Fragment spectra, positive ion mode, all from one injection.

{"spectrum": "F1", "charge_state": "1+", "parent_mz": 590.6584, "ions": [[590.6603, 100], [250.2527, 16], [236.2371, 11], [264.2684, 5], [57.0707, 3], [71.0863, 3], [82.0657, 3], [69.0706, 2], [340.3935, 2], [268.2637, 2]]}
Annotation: Small ions: 82.0657 C5H8N+, 71.0863 C5H11+, 69.0706 C5H9+. RT 982 s.

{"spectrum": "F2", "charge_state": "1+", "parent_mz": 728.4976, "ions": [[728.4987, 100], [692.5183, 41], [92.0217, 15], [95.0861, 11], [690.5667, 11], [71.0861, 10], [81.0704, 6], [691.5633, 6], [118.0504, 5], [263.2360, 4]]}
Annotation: Small ions: 118.0504 C4H8NO3+, 95.0861 C7H11+, 81.0704 C6H9+, 71.0861 C5H11+. RT 983 s.

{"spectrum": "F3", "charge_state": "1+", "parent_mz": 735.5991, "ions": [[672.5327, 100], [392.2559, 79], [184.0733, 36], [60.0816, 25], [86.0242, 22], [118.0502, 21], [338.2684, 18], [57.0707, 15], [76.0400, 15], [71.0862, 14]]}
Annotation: Small ions: 118.0502 C4H8NO3+, 86.0242 C3H4NO2+, 76.0400 C2H6NO2+, 71.0862 C5H11+. Ranked ion formulas (unconfirmed): C40H84N2O7P+ (82% of fragment height). RT 983 s.

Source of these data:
Sample origin: Homo sapiens
Instrument: Q-Exactive MS
Study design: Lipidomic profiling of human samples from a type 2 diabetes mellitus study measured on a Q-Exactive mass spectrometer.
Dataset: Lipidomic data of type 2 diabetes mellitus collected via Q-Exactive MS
Tags: metabolomics
